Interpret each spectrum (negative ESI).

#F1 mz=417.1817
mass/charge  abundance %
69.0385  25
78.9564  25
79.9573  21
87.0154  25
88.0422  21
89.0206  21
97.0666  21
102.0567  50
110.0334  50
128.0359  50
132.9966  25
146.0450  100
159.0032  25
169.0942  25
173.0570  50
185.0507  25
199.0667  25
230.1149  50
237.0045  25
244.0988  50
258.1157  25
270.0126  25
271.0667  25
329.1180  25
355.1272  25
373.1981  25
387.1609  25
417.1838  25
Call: Neutral losses: CO2 to 373.1981. Fragments with one fitting formula: 173.0570 C6H9N2O4-, 102.0567 C4H8NO2-, 88.0422 C3H6NO2-. Formula: undetermined. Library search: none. RT 379 s.

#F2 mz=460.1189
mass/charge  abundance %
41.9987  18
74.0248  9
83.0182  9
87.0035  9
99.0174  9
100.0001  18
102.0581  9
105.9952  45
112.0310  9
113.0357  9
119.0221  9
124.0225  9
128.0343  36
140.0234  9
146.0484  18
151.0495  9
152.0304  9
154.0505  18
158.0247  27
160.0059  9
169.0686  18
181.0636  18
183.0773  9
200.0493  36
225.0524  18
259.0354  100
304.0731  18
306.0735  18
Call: Fragments with one fitting formula: 102.0581 C4H8NO2-, 74.0248 C2H4NO2-. Formula: undetermined. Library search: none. RT 380 s.

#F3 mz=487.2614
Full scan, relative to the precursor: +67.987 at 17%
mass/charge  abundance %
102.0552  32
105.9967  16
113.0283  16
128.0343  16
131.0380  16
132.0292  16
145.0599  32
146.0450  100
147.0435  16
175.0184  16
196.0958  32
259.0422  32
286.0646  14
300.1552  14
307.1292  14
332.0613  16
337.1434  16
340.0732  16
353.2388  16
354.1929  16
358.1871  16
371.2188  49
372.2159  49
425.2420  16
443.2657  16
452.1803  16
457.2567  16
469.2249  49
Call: Neutral losses: CH2O to 457.2567. Fragments with one fitting formula: 102.0552 C4H8NO2-. Formula: undetermined. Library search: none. RT 380 s.

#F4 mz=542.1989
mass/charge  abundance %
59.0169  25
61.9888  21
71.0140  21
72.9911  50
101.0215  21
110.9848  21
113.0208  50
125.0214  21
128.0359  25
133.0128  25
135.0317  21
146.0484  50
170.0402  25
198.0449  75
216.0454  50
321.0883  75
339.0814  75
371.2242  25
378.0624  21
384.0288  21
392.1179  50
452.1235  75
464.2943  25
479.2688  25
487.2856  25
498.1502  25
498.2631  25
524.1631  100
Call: Fragments with one fitting formula: 71.0140 C3H3O2-. Formula: undetermined. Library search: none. RT 380 s.

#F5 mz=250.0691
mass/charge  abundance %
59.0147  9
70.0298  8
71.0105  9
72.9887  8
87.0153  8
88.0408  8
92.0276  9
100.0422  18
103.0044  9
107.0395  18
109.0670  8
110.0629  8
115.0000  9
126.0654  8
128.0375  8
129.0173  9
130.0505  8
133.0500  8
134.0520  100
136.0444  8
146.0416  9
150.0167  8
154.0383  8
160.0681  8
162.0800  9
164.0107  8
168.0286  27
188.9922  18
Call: Fragments with one fitting formula: 103.0044 C3H3O4-, 100.0422 C4H6NO2-, 88.0408 C3H6NO2-, 70.0298 C3H4NO-, 59.0147 C2H3O2-. Formula: undetermined. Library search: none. RT 381 s.

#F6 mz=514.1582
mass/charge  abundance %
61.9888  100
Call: Ranked ion formulas (unconfirmed): C22H28NO13- (83% of fragment height). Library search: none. RT 381 s.

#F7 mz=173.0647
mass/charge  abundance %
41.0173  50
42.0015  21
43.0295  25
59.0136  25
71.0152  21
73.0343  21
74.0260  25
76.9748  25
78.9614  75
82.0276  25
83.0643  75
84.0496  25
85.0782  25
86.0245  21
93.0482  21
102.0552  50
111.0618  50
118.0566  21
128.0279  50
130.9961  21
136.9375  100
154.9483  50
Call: Fragments with one fitting formula: 71.0152 C3H3O2-, 59.0136 C2H3O2-. Formula: undetermined. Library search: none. RT 381 s.

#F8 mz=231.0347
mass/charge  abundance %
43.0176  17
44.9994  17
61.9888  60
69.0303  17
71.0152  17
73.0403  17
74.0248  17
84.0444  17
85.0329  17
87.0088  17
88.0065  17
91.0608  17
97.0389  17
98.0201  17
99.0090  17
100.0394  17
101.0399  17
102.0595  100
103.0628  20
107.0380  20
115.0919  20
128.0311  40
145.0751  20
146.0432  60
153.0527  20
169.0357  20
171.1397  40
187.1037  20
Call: Fragments with one fitting formula: 87.0088 C3H3O3-, 73.0403 C2H5N2O-, 71.0152 C3H3O2-. Formula: undetermined. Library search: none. RT 381 s.

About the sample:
Sample origin: Haliotis discus hannai
Instrument: ABI Sciex 5600 TripleTOF
Study design: Juvenile Pacific abalone were acclimated at 10 °C or 30 °C for 62 days, then exposed to acute 31 °C heat stress. Hepatopancreas metabolomes were compared before and after heat exposure to study metabolic adaptation to heat.
Sample: method: negative ion mode, HILIC; material: hepatopancreas; treatment: 31 °C acute heat for 3 hours; acclimation: 30 °C for 62 days; heat exposure: group H exposure to 31°C for 3hours
Data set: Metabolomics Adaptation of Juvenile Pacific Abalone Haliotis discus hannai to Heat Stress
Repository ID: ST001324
